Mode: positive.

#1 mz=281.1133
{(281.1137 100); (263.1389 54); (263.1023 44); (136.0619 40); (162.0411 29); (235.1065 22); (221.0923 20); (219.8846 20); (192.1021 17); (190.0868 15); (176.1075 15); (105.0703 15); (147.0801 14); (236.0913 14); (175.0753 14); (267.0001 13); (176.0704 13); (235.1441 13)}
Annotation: Best ion formula, uncertain: C13H17N2O5+. Retention time: 104 s.
Peak assignments: 105.0703 C8H9+; 147.0801 C10H11O+; 162.0411 C5H8NO5+; 175.0753 C11H11O2+; 176.0704 C10H10NO2+; 176.1075 C11H14NO+; 190.0868 C11H12NO2+ loss of C2H5NO3; 192.1021 C11H14NO2+ loss of C2H3NO3; 221.0923 C11H13N2O3+ loss of C2H4O2; 281.1137 C13H17N2O5+ precursor

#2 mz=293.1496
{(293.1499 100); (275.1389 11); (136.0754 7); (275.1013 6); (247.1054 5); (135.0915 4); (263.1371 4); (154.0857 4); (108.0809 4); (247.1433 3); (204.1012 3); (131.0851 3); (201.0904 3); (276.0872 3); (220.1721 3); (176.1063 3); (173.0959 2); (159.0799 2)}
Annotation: Likely formula C15H20N2O4 ([M+H]+, ion C15H21N2O4+). Retention time: 104 s.

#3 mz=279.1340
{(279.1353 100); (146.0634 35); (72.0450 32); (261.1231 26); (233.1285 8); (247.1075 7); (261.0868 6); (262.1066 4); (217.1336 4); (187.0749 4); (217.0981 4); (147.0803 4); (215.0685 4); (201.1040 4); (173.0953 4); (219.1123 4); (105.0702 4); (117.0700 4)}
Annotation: Best ion formula, uncertain: C14H19N2O4+. Retention time: 104 s.

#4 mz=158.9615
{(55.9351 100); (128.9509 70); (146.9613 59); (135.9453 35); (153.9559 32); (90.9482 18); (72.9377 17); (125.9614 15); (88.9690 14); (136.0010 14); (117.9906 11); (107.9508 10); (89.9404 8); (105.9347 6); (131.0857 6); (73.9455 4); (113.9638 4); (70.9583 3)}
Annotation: Likely inorganic or metal-containing ion. Retention time: 104 s.

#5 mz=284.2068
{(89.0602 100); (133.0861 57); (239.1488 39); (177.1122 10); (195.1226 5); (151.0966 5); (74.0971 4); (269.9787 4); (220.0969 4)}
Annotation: [M+NH4]+ of C12H26O6; best candidate, uncertain: 3,6,9,12,15-Pentaoxaheptadecan-1-ol, CCOCCOCCOCCOCCOCCO. Retention time: 105 s.
Ranked candidates for C12H26O6 [M+NH4]+: 3,6,9,12,15-Pentaoxaheptadecan-1-ol, CCOCCOCCOCCOCCOCCO 0.53; other 0.47
Peak assignments: 89.0602 C4H9O2+; 133.0861 C6H13O3+; 151.0966 C6H15O4+; 195.1226 C8H19O5+ loss of C4H11NO; 239.1488 C10H23O6+ loss of C2H7N

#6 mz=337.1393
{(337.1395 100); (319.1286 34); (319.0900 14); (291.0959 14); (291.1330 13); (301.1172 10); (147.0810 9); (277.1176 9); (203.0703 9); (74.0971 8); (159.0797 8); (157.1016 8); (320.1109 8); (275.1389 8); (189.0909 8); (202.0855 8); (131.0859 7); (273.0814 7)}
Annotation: Likely formula C16H20N2O6 ([M+H]+, ion C16H21N2O6+). This scan alone may not settle the call. Retention time: 106 s.
Peak assignments: 74.0971 C4H12N+; 131.0859 C10H11+; 147.0810 C10H11O+; 157.1016 C12H13+; 189.0909 C12H13O2+; 203.0703 C12H11O3+; 337.1395 C16H21N2O6+ precursor

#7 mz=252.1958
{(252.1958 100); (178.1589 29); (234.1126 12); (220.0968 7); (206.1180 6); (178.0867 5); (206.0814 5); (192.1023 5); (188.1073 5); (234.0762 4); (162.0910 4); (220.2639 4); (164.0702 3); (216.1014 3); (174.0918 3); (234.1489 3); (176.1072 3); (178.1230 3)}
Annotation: Best ion formula, uncertain: C15H26NO2+. Retention time: 108 s.

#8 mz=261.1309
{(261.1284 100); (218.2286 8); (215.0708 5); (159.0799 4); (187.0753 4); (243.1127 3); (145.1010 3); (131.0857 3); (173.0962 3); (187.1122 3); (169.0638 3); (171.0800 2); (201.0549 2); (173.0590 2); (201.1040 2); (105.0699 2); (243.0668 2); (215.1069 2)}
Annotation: Small ions: 173.0962 C12H13O+, 131.0857 C10H11+, 105.0699 C8H9+. Retention time: 109 s.

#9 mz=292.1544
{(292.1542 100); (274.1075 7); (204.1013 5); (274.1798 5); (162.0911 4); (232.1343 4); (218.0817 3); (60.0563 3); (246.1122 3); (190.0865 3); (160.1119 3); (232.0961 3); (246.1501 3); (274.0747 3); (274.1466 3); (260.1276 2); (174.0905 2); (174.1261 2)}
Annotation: Likely formula C16H21NO4 ([M+H]+, ion C16H22NO4+). Retention time: 109 s.

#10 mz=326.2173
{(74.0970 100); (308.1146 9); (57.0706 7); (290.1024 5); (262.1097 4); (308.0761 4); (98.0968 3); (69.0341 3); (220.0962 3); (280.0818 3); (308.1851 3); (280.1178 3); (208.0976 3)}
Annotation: Candidate ion formulas, none certain: C14H32NO7+ (41% of fragment height). Small ions: 74.0970 C4H12N+. Retention time: 110 s.

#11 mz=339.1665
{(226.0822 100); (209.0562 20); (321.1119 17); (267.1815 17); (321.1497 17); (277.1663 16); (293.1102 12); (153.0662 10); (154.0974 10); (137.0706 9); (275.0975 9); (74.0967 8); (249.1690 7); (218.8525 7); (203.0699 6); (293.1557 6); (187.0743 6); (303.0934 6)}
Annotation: Small ions: 153.0662 C7H9N2O2+, 74.0967 C4H12N+. Retention time: 110 s.

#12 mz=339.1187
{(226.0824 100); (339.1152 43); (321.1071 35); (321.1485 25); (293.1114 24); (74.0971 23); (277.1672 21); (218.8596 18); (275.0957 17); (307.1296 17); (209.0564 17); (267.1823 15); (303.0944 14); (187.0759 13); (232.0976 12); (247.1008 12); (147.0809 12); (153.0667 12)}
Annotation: Best ion formula, uncertain: C15H19N2O7+. This scan alone may not settle the call. Retention time: 112 s.

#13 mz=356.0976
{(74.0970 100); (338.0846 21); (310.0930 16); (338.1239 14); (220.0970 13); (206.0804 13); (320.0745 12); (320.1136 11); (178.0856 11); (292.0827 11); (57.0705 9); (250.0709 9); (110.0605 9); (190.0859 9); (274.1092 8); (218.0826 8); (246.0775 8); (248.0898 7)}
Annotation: Best ion formula, uncertain: C15H18NO9+. Retention time: 112 s.
Peak assignments: 57.0705 C4H9+; 74.0970 C4H12N+; 110.0605 C6H8NO+; 190.0859 C11H12NO2+; 218.0826 C12H12NO3+; 220.0970 C12H14NO3+; 246.0775 C13H12NO4+; 250.0709 C12H12NO5+; 292.0827 C14H14NO6+ loss of CH2O2 + H2O; 310.0930 C14H16NO7+ loss of CH2O2

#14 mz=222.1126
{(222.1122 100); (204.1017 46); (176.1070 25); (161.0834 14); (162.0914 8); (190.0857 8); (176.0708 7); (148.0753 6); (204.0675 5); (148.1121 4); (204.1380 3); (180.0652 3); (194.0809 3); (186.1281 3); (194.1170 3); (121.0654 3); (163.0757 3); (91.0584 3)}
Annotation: Likely formula C12H15NO3 ([M+H]+, ion C12H16NO3+). Retention time: 112 s.
Peak assignments: 121.0654 C8H9O+; 148.0753 C9H10NO+ loss of C3H6O2; 148.1121 C10H14N+ loss of C2H2O3; 161.0834 C10H11NO+•; 162.0914 C10H12NO+ loss of C2H4O2; 163.0757 C10H11O2+ loss of C2H5NO; 176.0708 C10H10NO2+ loss of C2H6O; 176.1070 C11H14NO+ loss of CH2O2; 180.0652 C9H10NO3+ loss of C3H6; 194.0809 C10H12NO3+ loss of C2H4; 204.1017 C12H14NO2+ loss of H2O; 222.1122 C12H16NO3+ precursor

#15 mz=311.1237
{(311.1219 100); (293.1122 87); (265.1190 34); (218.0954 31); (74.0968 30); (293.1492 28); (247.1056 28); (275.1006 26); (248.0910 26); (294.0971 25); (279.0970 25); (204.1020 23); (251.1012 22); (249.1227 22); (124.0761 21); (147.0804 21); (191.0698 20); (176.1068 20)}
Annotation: Precursor loses NH3 to 294.0971, CH2O2 to 265.1190. Small ions: 124.0761 C7H10NO+, 74.0968 C4H12N+. Retention time: 114 s.

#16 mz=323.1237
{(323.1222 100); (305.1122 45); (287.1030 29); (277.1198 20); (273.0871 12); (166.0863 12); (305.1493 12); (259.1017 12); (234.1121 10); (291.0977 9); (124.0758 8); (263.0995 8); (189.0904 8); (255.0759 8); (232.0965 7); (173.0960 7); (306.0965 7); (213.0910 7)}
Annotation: Precursor loses CH4O to 291.0977, 2 H2O to 287.1030, CH2O2 to 277.1198. Small ions: 124.0758 C7H10NO+. Retention time: 118 s.

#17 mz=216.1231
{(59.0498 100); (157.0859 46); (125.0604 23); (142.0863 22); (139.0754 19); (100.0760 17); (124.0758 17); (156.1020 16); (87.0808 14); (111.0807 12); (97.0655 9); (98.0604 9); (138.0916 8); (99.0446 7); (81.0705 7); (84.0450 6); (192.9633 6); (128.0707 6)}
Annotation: Likely formula C10H17NO4 ([M+H]+, ion C10H18NO4+). Retention time: 118 s.
Peak assignments: 59.0498 C3H7O+; 81.0705 C6H9+; 84.0450 C4H6NO+; 87.0808 C5H11O+; 97.0655 C6H9O+; 98.0604 C5H8NO+; 99.0446 C5H7O2+; 100.0760 C5H10NO+; 111.0807 C7H11O+; 124.0758 C7H10NO+ loss of C3H8O3; 125.0604 C7H9O2+ loss of C3H9NO2; 128.0707 C6H10NO2+ loss of C4H8O2; 138.0916 C8H12NO+ loss of C2H6O3; 139.0754 C8H11O2+ loss of C2H7NO2; 142.0863 C7H12NO2+ loss of C3H6O2; 156.1020 C8H14NO2+ loss of C2H4O2; 157.0859 C8H13O3+ loss of C2H5NO

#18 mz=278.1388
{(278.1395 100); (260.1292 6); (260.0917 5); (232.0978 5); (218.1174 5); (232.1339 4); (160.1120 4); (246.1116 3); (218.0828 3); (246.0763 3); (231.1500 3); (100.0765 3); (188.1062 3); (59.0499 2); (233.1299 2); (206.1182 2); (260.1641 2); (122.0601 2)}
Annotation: Likely formula C15H19NO4 ([M+H]+, ion C15H20NO4+). Retention time: 119 s.
Peak assignments: 59.0499 C3H7O+; 100.0765 C5H10NO+; 122.0601 C7H8NO+; 160.1120 C11H14N+; 206.1182 C12H16NO2+ loss of C3H4O2; 218.0828 C12H12NO3+ loss of C3H8O; 218.1174 C13H16NO2+ loss of C2H4O2; 232.0978 C13H14NO3+ loss of C2H6O; 232.1339 C14H18NO2+ loss of CH2O2; 260.1292 C15H18NO3+ loss of H2O; 278.1395 C15H20NO4+ precursor

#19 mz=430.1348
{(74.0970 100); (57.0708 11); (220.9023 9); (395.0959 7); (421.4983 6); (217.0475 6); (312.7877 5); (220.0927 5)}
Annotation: Best ion formula, uncertain: C22H25ClN3O2S+. This scan alone may not settle the call. Retention time: 120 s.
Peak assignments: 57.0708 C4H9+; 74.0970 C4H12N+; 220.0927 C10H19ClNS+

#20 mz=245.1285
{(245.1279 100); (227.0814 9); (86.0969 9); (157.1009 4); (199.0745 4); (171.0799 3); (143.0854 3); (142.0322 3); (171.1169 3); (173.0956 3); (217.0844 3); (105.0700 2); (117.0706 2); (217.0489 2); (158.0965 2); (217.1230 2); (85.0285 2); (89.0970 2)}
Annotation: Best ion formula, uncertain: C14H17N2O2+. May be an in-source fragment. Retention time: 121 s.

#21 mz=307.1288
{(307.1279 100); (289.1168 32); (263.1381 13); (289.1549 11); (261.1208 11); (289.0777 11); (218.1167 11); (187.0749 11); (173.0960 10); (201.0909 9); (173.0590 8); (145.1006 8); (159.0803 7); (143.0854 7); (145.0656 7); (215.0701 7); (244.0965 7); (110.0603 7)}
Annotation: Small ions: 110.0603 C6H8NO+. Retention time: 121 s.

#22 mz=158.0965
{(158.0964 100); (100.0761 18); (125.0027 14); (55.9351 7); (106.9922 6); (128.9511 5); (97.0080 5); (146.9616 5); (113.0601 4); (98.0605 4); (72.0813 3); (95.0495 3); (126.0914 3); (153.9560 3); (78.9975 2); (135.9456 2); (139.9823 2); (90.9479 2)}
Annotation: Best ion formula, uncertain: C11H12N+. Another ion of the same compound would help confirm this. Retention time: 121 s.

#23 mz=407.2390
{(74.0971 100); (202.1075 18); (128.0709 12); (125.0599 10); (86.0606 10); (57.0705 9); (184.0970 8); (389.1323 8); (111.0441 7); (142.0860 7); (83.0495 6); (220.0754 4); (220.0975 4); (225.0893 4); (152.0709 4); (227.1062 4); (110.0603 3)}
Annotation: Best ion formula, uncertain: C18H35N2O8+. Another ion of the same compound would help confirm this. Retention time: 121 s.
Peak assignments: 57.0705 C4H9+; 74.0971 C4H12N+; 83.0495 C5H7O+; 86.0606 C4H8NO+; 111.0441 C6H7O2+; 125.0599 C7H9O2+; 128.0709 C6H10NO2+; 142.0860 C7H12NO2+; 184.0970 C9H14NO3+; 202.1075 C9H16NO4+; 220.0754 C15H10NO+; 220.0975 C12H14NO3+

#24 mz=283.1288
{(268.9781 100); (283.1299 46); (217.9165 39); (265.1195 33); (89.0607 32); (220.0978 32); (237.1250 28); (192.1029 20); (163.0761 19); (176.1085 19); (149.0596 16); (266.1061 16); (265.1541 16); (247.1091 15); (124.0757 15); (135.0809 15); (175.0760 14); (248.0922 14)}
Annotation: Best ion formula, uncertain: C13H19N2O5+. Retention time: 121 s.
Peak assignments: 89.0607 C4H9O2+; 124.0757 C7H10NO+; 135.0809 C9H11O+; 149.0596 C9H9O2+; 163.0761 C10H11O2+; 175.0760 C11H11O2+; 176.1085 C11H14NO+; 192.1029 C11H14NO2+ loss of C2H5NO3; 220.0978 C12H14NO3+ loss of CH5NO2; 237.1250 C12H17N2O3+ loss of CH2O2; 247.1091 C13H15N2O3+ loss of 2 H2O; 248.0922 C13H14NO4+ loss of H2O + NH3; 265.1195 C13H17N2O4+ loss of H2O; 283.1299 C13H19N2O5+ precursor

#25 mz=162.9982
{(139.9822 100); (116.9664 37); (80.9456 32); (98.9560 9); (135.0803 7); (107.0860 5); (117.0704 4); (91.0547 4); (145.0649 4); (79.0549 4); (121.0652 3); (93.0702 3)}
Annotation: Likely inorganic or metal-containing ion. This scan alone may not settle the call. Retention time: 122 s.

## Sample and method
Source given for the study: environmental samples
Mass spectrometer: Q Exactive HF
Preparation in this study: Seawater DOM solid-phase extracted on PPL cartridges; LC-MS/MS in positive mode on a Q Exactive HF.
Sample: extract: PPL solid-phase extraction; material: seawater dissolved organic matter; setting: incubation experiment E3; method: LC-MS/MS positive mode, Q Exactive HF
Title: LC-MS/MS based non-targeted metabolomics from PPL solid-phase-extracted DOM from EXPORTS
